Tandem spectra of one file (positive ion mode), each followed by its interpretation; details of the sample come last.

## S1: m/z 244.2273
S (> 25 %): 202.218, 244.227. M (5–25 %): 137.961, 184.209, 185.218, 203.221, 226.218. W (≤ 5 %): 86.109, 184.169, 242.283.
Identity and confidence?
Composition C14H30NO2+; not identified further. This scan alone may not settle the call. Elutes at 315 s.

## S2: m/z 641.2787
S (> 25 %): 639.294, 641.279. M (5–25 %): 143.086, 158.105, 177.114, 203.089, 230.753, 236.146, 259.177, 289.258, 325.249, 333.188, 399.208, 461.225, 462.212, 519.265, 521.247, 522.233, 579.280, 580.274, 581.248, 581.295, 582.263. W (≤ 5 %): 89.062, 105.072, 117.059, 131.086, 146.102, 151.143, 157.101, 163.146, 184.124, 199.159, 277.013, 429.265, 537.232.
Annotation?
Tentative composition C29H46NaO14+. This scan alone may not settle the call. Elutes at 315 s.

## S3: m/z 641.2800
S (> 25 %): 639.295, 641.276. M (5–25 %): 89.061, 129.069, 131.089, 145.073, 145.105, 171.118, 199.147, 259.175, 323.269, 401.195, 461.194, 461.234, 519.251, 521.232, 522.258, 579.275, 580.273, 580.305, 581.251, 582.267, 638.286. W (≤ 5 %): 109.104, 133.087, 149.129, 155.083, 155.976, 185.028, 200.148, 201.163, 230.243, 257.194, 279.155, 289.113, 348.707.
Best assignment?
Tentative composition C29H46NaO14+. This scan alone may not settle the call. Elutes at 315 s.

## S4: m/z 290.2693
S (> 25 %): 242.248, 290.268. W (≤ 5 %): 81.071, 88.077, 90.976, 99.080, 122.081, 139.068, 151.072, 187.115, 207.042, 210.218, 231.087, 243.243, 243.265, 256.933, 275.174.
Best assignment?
Tentative composition C16H36NO3+. Elutes at 316 s.
Assigned peaks: 290.268 = C16H36NO3+ precursor; 242.248 = C15H32NO+; 122.081 = C4H12NO3+; 99.080 = C6H11O+; 88.077 = C4H10NO+; 81.071 = C6H9+

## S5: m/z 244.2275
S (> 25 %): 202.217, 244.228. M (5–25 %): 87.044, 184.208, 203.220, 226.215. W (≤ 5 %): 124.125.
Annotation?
Composition C14H30NO2+; not identified further. This scan alone may not settle the call. Elutes at 316 s.
Assigned peaks: 244.228 = C14H30NO2+ precursor; 202.217 = C12H28NO+; 87.044 = C4H7O2+

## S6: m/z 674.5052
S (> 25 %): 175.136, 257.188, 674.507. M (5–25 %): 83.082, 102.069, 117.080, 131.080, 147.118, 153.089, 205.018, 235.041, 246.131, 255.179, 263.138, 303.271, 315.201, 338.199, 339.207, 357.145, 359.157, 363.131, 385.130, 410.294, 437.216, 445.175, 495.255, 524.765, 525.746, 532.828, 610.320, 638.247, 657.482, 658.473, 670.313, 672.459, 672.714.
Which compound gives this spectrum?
Tentative composition C33H72NO12+. This scan alone may not settle the call. Elutes at 316 s.

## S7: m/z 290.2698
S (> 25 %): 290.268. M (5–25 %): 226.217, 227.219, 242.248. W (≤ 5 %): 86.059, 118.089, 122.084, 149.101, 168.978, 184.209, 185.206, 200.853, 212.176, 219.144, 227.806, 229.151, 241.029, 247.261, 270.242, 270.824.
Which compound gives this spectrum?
Tentative composition C16H36NO3+. Elutes at 318 s.
Assigned peaks: 290.268 = C16H36NO3+ precursor; 242.248 = C15H32NO+; 226.217 = C14H28NO+; 86.059 = C4H8NO+

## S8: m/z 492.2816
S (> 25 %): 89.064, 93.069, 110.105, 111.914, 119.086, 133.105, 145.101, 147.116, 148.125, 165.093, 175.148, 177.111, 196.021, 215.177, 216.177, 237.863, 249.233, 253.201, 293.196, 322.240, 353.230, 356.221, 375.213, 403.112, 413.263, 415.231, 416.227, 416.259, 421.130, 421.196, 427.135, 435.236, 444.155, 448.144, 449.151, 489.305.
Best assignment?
Composition C23H42NO10+; not identified further. This scan alone may not settle the call. Elutes at 318 s.

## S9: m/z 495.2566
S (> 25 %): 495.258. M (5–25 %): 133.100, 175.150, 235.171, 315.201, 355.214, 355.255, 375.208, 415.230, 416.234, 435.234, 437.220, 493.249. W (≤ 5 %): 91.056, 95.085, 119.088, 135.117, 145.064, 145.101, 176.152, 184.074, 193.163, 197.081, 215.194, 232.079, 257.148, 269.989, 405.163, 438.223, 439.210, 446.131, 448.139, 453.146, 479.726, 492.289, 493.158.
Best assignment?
Tentative composition C24H40NaO9+. This scan alone may not settle the call. Elutes at 319 s.

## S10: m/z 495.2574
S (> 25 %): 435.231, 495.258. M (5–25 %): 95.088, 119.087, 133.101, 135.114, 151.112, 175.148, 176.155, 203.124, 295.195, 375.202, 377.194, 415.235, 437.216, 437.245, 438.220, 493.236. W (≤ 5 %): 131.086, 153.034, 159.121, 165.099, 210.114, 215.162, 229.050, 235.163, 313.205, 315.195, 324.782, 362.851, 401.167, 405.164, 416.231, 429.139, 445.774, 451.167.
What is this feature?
Tentative composition C24H40NaO9+. This scan alone may not settle the call. Elutes at 319 s.

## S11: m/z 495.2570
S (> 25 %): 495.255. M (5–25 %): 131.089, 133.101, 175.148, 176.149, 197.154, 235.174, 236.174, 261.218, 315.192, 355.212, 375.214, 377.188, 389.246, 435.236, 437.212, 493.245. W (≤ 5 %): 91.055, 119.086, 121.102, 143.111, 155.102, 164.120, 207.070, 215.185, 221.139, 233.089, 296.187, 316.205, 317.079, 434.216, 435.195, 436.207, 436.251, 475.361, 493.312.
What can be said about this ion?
Tentative composition C24H40NaO9+. Elutes at 320 s.

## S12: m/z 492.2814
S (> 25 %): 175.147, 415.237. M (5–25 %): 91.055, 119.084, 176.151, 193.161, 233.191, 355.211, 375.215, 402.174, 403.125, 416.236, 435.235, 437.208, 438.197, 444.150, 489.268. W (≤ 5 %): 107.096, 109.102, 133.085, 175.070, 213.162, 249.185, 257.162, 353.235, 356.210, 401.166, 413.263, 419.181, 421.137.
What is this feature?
Ion C23H42NO10+, likely [M+NH4]+ of C23H38O10; structure open. This scan alone may not settle the call. Elutes at 326 s.
Assigned peaks: 355.211 = C19H31O6+; 249.185 = C16H25O2+; 175.147 = C13H19+; 133.085 = C6H13O3+; 109.102 = C8H13+; 91.055 = C7H7+

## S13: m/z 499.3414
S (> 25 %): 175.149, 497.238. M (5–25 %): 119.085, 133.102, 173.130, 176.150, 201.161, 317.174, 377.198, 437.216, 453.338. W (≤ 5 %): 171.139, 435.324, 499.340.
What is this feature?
Tentative composition C31H47O5+. Some main peaks are unassigned, so the spectrum may be mixed. Elutes at 326 s.

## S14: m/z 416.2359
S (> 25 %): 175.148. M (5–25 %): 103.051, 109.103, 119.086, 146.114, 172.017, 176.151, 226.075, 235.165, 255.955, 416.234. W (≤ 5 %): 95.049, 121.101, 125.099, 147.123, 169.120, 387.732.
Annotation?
Tentative composition C23H34N3O2S+. This scan alone may not settle the call. Elutes at 326 s.
Possible structures for C23H33N3O2S [M+H]+ (probability): Cc1cc(C(C)(C)C)cc(C)c1CN1CCN(c2ccc(S(N)(=O)=O)cc2)CC1: 0.10; something else: 0.90
Assigned peaks: 416.234 = C23H34N3O2S+ precursor; 175.148 = C13H19+; 172.017 = C5H6N3O2S+; 121.101 = C9H13+; 119.086 = C9H11+; 103.051 = C3H7N2O2+; 95.049 = C6H7O+

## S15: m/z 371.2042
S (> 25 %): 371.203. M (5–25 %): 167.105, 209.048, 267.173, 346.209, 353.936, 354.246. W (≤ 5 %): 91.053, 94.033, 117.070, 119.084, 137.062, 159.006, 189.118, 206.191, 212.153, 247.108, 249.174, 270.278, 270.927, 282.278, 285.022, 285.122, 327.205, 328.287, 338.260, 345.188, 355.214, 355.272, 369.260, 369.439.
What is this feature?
Tentative composition C17H32NaO7+. Another ion of the same compound would help confirm this. Elutes at 326 s.

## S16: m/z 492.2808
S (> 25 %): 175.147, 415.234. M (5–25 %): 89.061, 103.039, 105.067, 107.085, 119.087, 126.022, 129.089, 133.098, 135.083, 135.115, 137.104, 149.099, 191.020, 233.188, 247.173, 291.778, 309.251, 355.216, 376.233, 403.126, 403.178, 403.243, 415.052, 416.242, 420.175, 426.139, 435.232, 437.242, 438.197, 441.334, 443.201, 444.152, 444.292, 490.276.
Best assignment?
Composition C23H42NO10+; not identified further. This scan alone may not settle the call. Elutes at 327 s.

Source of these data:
Organism: Homo sapiens
MS platform: maXis impact HD
Material: stool (fecal swab)
Method: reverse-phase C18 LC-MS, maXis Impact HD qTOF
Extract: 90% ethanol-water
Data set: American Gut Phase 1 - Metabolomics
Tags: human, stool, fecal, metabolome
